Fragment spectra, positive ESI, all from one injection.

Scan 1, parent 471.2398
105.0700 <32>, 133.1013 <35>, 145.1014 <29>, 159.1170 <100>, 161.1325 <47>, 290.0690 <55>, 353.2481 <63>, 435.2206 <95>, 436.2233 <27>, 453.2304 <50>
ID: Precursor loses H2O to 453.2304, 2 H2O to 435.2206. Fragments with one fitting formula: 161.1325 C12H17+, 159.1170 C12H15+, 145.1014 C11H13+, 105.0700 C8H9+. Tentative formulas, best first: C28H31N4O3+ 0.15. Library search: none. Eluted at 2.6 min.

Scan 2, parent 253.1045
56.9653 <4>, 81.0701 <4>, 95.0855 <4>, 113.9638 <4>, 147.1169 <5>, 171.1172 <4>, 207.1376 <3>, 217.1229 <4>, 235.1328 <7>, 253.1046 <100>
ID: Likely formula C11H18O5 ([M+Na]+, ion C11H18NaO5+). Eluted at 2.6 min.

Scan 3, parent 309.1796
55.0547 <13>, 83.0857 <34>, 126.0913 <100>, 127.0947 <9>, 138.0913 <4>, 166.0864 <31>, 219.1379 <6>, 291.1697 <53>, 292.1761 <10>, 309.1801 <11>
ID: Tentative composition C16H25N2O4+. This scan alone may not settle the call. Eluted at 2.6 min.
Fragment ions: m/z 55.0547 C4H7+ | m/z 83.0857 C6H11+ | m/z 126.0913 C7H12NO+ (loss of C9H13NO3) | m/z 166.0864 C9H12NO2+ (loss of C7H13NO2) | m/z 219.1379 C14H19O2+ (loss of C2H6N2O2) | m/z 291.1697 C16H23N2O3+ (loss of H2O) | m/z 309.1801 C16H25N2O4+ (precursor)
Ranked candidates for C16H24N2O4 [M+H]+: 0.12 COC(=O)C(CC(C)C)NC(=O)C(N)Cc1ccc(O)cc1 (in silico) | 0.88 other

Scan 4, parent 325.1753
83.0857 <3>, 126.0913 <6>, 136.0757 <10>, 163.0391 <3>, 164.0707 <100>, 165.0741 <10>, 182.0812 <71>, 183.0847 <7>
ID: Tentative composition C16H25N2O5+. This spectrum alone may not be enough to confirm it. Eluted at 2.6 min.
Fragment ions: m/z 126.0913 C7H12NO+ (loss of C9H13NO4) | m/z 136.0757 C8H10NO+ (loss of C8H15NO4) | m/z 164.0707 C9H10NO2+ (loss of C7H15NO3) | m/z 182.0812 C9H12NO3+ (loss of C7H13NO2)

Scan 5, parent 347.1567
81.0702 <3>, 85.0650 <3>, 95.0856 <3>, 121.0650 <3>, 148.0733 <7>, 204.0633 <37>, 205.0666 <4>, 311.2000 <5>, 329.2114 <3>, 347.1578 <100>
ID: Fragments with one fitting formula: 95.0856 C7H11+, 81.0702 C6H9+. No formula scored well. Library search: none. Eluted at 2.6 min.

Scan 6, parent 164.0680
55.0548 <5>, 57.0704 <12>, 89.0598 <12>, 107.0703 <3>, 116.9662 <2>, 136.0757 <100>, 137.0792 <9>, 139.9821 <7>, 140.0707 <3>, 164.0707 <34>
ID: Likely formula C9H9NO2 ([M+H]+, ion C9H10NO2+). Eluted at 2.6 min.
Fragment ions: m/z 55.0548 C4H7+ (loss of C5H3NO2) | m/z 136.0757 C8H10NO+ (loss of CO) | m/z 164.0707 C9H10NO2+ (precursor)

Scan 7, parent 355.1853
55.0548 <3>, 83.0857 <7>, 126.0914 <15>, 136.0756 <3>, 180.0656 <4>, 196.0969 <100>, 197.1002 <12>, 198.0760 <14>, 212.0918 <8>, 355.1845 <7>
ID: Tentative formulas, best first: C17H27N2O6+ 0.74. The first would be C17H26N2O6 as [M+H]+. Under C17H27N2O6+: assigned ions: 212.0918 C10H14NO4+, 198.0760 C9H12NO4+, 196.0969 C10H14NO3+, 126.0914 C7H12NO+, 83.0857 C6H11+. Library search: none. Eluted at 2.6 min.

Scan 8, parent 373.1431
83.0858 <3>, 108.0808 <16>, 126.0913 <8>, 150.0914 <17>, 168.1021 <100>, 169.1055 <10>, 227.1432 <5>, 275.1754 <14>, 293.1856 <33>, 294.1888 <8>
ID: Precursor loses SO3 to 293.1856. Fragments with one fitting formula: 108.0808 C7H10N+. Tentative formulas, best first: C16H25N2O6S+ 0.10. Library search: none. Eluted at 2.6 min.

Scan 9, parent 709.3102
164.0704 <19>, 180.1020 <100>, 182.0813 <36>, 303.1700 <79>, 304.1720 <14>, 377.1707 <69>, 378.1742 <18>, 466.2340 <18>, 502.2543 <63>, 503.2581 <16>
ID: Tentative composition C33H46N6NaO10+. Another ion of the same compound would help confirm this. Eluted at 2.6 min.
Fragment ions: m/z 164.0704 C9H10NO2+ | m/z 180.1020 C10H14NO2+ | m/z 182.0813 C9H12NO3+

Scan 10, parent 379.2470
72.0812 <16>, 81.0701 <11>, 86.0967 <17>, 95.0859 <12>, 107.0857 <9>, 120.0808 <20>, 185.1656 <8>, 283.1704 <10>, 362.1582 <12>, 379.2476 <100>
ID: Fragments with one fitting formula: 120.0808 C8H10N+, 107.0857 C8H11+, 95.0859 C7H11+, 86.0967 C5H12N+, 81.0701 C6H9+, 72.0812 C4H10N+. No formula scored well. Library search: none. Eluted at 2.6 min.

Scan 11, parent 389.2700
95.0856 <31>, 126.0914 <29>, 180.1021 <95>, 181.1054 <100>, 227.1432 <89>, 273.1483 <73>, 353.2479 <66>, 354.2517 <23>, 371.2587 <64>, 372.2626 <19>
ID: Precursor loses H2O to 371.2587, 2 H2O to 353.2479. Fragments with one fitting formula: 95.0856 C7H11+. No formula scored well. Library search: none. Eluted at 2.6 min.

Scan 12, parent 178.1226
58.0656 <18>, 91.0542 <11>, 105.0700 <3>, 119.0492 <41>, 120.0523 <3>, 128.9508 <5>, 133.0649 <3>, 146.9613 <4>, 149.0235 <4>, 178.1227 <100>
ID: Tentatively trimethyl(phenacyl)azanium, C[N+](C)(C)CC(=O)c1ccccc1 (C11H16NO, [M]+). Eluted at 2.6 min.
Fragment ions: m/z 58.0656 C3H8N+ (loss of C8H8O) | m/z 91.0542 C7H7+ (loss of C4H9NO) | m/z 105.0700 C8H9+ (loss of C3H7NO) | m/z 119.0492 C8H7O+ (loss of C3H9N) | m/z 133.0649 C9H9O+ (loss of C2H7N) | m/z 178.1227 C11H16NO+ (precursor)
Ranked candidates for C11H16NO [M]+: 0.61 trimethyl(phenacyl)azanium, C[N+](C)(C)CC(=O)c1ccccc1 | 0.39 other

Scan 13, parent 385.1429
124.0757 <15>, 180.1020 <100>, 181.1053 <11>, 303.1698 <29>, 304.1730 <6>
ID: Tentative formulas, best first: C17H25N2O6S+ 0.21. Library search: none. Eluted at 2.6 min.

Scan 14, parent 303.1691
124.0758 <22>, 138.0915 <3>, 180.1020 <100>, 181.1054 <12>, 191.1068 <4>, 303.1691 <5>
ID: Tentative composition C17H23N2O3+. Eluted at 2.6 min.
Fragment ions: m/z 124.0758 C7H10NO+ (loss of C10H13NO2) | m/z 180.1020 C10H14NO2+ (loss of C7H9NO) | m/z 303.1691 C17H23N2O3+ (precursor)

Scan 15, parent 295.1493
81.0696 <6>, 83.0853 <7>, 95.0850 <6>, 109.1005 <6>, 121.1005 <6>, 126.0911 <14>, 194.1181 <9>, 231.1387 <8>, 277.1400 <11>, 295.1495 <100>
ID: Precursor loses H2O to 277.1400. Fragments with one fitting formula: 83.0853 C6H11+, 81.0696 C6H9+. No formula scored well. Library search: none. Eluted at 2.6 min.

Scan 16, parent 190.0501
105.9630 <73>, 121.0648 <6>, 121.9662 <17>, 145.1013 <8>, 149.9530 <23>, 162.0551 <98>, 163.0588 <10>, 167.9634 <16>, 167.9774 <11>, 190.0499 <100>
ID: Ion formula C10H8NO3+; adduct and structure open. This scan alone may not settle the call. Eluted at 2.6 min.

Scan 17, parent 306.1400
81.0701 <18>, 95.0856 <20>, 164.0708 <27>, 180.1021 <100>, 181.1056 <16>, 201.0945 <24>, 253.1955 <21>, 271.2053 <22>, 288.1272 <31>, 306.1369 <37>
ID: Tentative composition C13H24NO5S+. Eluted at 2.7 min.
Fragment ions: m/z 81.0701 C6H9+ | m/z 95.0856 C7H11+ | m/z 164.0708 C9H10NO2+ (loss of C4H14O3S) | m/z 180.1021 C10H14NO2+ (loss of C3H10O3S) | m/z 201.0945 C10H17O2S+ (loss of C3H7NO3) | m/z 288.1272 C13H22NO4S+ (loss of H2O) | m/z 306.1369 C13H24NO5S+ (precursor)

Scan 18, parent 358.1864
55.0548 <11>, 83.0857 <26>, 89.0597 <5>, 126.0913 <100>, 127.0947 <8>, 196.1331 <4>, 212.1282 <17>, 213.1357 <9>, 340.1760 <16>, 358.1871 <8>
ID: Tentative composition C17H28NO7+. This spectrum alone may not be enough to confirm it. Eluted at 2.7 min.
Fragment ions: m/z 55.0548 C4H7+ | m/z 83.0857 C6H11+ | m/z 89.0597 C4H9O2+ | m/z 126.0913 C7H12NO+ | m/z 196.1331 C11H18NO2+ (loss of C6H10O5) | m/z 212.1282 C11H18NO3+ (loss of C6H10O4) | m/z 340.1760 C17H26NO6+ (loss of H2O) | m/z 358.1871 C17H28NO7+ (precursor)

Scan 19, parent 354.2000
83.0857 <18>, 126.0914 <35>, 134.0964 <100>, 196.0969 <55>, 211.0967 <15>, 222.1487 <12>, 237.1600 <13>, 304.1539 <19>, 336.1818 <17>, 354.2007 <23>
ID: Tentative composition C15H29N3NaO5+. This spectrum alone may not be enough to confirm it. Eluted at 2.7 min.
Fragment ions: m/z 83.0857 C6H11+ | m/z 126.0914 C7H12NO+ | m/z 134.0964 C9H12N+ | m/z 196.0969 C10H14NO3+ (loss of C5H15N2NaO2) | m/z 211.0967 C11H15O4+ (loss of C4H14N3NaO) | m/z 222.1487 C13H20NO2+ (loss of C2H9N2NaO3) | m/z 237.1600 C13H21N2O2+ (loss of C2H8NNaO3) | m/z 354.2007 C15H29N3NaO5+ (precursor)

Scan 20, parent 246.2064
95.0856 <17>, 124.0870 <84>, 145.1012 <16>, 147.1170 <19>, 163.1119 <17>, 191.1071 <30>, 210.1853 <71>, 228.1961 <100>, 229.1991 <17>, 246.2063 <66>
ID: Likely formula C13H27NO3 ([M+H]+, ion C13H28NO3+). Eluted at 2.7 min.
Fragment ions: m/z 95.0856 C7H11+ (loss of C6H17NO3) | m/z 147.1170 C11H15+ (loss of C2H13NO3) | m/z 210.1853 C13H24NO+ (loss of 2 H2O) | m/z 228.1961 C13H26NO2+ (loss of H2O) | m/z 246.2063 C13H28NO3+ (precursor)

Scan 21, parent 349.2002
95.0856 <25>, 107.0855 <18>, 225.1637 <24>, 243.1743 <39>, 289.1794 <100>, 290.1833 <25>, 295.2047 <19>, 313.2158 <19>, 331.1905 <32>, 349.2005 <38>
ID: Likely formula C20H28O5 ([M+H]+, ion C20H29O5+). Eluted at 2.7 min.
Fragment ions: m/z 95.0856 C7H11+ | m/z 107.0855 C8H11+ | m/z 225.1637 C17H21+ (loss of C3H8O5) | m/z 243.1743 C17H23O+ (loss of C3H6O4) | m/z 289.1794 C18H25O3+ (loss of C2H4O2) | m/z 331.1905 C20H27O4+ (loss of H2O) | m/z 349.2005 C20H29O5+ (precursor)
Ranked candidates for C20H28O5 [M+H]+: 0.05 CC(=O)OC1CCC2(C)C(C1)CC1OC3OC(=O)C4(C)CCC2C1C34 | 0.05 Gibberellin A53, C=C1CC23CC1(O)CCC2C1(C)CCCC(C)(C(=O)O)C1C3C(=O)O | 0.90 other

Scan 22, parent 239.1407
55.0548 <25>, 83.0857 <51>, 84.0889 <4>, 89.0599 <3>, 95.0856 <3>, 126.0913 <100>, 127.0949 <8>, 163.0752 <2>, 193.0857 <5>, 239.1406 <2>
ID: Likely formula C12H18N2O3 ([M+H]+, ion C12H19N2O3+). Eluted at 2.7 min.
Fragment ions: m/z 55.0548 C4H7+ (loss of C8H12N2O3) | m/z 83.0857 C6H11+ (loss of C6H8N2O3) | m/z 126.0913 C7H12NO+ (loss of C5H7NO2) | m/z 193.0857 C11H13O3+ (loss of CH6N2) | m/z 239.1406 C12H19N2O3+ (precursor)

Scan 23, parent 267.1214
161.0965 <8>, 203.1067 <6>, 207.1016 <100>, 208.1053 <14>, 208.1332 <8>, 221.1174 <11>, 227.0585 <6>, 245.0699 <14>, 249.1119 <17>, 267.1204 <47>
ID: Tentative composition C12H20NaO5+. This scan alone may not settle the call. Eluted at 2.7 min.
Fragment ions: m/z 161.0965 C11H13O+ (loss of CH7NaO4) | m/z 207.1016 C12H15O3+ (loss of H5NaO2) | m/z 267.1204 C12H20NaO5+ (precursor)

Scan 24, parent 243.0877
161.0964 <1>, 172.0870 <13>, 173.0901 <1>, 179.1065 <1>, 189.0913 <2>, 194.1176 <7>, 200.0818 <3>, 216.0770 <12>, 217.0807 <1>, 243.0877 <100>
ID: [M+H]+ of C12H10N4O2, probably lumichrome, Cc1cc2nc3[nH]c(=O)[nH]c(=O)c3nc2cc1C. Class: Pteridines and derivatives. Eluted at 2.7 min.
Fragment ions: m/z 172.0870 C10H10N3+ (loss of C2HNO2) | m/z 200.0818 C11H10N3O+ (loss of HNCO) | m/z 216.0770 C11H10N3O2+ (loss of HCN) | m/z 243.0877 C12H11N4O2+ (precursor)
Ranked candidates for C12H10N4O2 [M+H]+: 0.77 lumichrome, Cc1cc2nc3[nH]c(=O)[nH]c(=O)c3nc2cc1C | 0.05 8,9-dimethyl-1H-pyrimido[5,4-c]cinnoline-2,4-dione, Cc1cc2nnc3c(=O)[nH]c(=O)[nH]c3c2cc1C | 0.18 other

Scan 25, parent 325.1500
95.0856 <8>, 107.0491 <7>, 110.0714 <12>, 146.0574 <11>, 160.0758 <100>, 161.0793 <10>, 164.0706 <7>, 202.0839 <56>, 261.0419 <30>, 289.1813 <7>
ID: Fragments with one fitting formula: 95.0856 C7H11+. No formula scored well. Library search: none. Eluted at 2.7 min.

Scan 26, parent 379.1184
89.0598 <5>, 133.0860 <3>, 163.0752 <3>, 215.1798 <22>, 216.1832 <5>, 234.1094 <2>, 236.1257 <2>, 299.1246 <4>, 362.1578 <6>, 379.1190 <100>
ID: Fragments with one fitting formula: 89.0598 C4H9O2+. No formula scored well. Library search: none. Eluted at 2.7 min.

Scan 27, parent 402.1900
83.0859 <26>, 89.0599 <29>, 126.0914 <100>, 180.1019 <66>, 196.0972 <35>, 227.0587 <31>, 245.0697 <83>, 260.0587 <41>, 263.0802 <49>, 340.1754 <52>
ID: Fragments with one fitting formula: 89.0599 C4H9O2+, 83.0859 C6H11+. No formula scored well. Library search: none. Eluted at 2.7 min.

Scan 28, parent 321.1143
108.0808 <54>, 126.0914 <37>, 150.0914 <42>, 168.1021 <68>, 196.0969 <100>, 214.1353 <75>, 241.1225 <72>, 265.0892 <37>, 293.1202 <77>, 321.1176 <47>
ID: Precursor loses CO to 293.1202. Fragments with one fitting formula: 108.0808 C7H10N+. No formula scored well. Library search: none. Eluted at 2.7 min.

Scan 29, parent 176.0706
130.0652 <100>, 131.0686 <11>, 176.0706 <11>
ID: [M+H]+ of C10H9NO2, probably Indole-3-acetic acid, O=C(O)Cc1c[nH]c2ccccc12. Eluted at 2.7 min.
Fragment ions: m/z 130.0652 C9H8N+ indolylmethyl (quinolinium) | m/z 176.0706 C10H10NO2+ (precursor)
Ranked candidates for C10H9NO2 [M+H]+: 0.82 Indole-3-acetic acid, O=C(O)Cc1c[nH]c2ccccc12 | 0.18 other

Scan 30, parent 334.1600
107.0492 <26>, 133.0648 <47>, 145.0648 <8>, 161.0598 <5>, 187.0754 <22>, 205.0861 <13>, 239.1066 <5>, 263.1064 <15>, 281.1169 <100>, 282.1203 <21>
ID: Reads as metal adduct ion. Eluted at 2.7 min.

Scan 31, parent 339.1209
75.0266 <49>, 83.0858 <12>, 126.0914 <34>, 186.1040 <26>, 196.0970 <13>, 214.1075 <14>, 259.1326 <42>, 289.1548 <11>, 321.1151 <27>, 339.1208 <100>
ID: Ion formula C20H19O5+; adduct and structure open. This scan alone may not settle the call. Eluted at 2.7 min.

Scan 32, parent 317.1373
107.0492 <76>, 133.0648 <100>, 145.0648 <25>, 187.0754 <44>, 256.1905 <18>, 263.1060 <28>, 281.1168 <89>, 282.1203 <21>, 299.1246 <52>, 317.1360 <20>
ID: Tentative composition C16H22NaO5+. This scan alone may not settle the call. Eluted at 2.7 min.
Fragment ions: m/z 107.0492 C7H7O+ | m/z 133.0648 C9H9O+ (loss of C7H13NaO4) | m/z 145.0648 C10H9O+ (loss of C6H13NaO4) | m/z 187.0754 C12H11O2+ (loss of C4H11NaO3) | m/z 299.1246 C16H20NaO4+ (loss of H2O) | m/z 317.1360 C16H22NaO5+ (precursor)

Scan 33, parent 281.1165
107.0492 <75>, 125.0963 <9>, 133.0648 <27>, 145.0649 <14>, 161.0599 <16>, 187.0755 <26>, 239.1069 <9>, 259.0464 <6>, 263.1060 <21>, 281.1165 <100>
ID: Ion formula C18H17O3+; adduct and structure open. Eluted at 2.7 min.
Fragment ions: m/z 107.0492 C7H7O+ (loss of C11H10O2) | m/z 133.0648 C9H9O+ (loss of C9H8O2) | m/z 145.0649 C10H9O+ (loss of C8H8O2) | m/z 161.0599 C10H9O2+ (loss of C8H8O) | m/z 187.0755 C12H11O2+ (loss of C6H6O) | m/z 239.1069 C16H15O2+ (loss of C2H2O) | m/z 263.1060 C18H15O2+ (loss of H2O) | m/z 281.1165 C18H17O3+ (precursor)
Ranked candidates: 0.24 Enterolactone, O=C1OCC(Cc2cccc(O)c2)C1Cc1cccc(O)c1 as [M+H-H2O]+ | 0.09 O=CC(=Cc1ccc(O)cc1)CC=Cc1ccc(O)cc1 as [M+H]+ | 0.67 other

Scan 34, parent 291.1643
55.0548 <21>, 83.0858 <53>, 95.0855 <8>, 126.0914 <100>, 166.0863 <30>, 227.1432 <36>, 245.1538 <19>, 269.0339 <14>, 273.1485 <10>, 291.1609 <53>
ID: Fragments with one fitting formula: 95.0855 C7H11+, 83.0858 C6H11+, 55.0548 C4H7+. No formula scored well. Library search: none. Eluted at 2.7 min.

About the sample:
Sample origin: Rattus norvegicus
Acquired on: Q Exactive
This injection: material: feces
Data set: ONR RatStudy
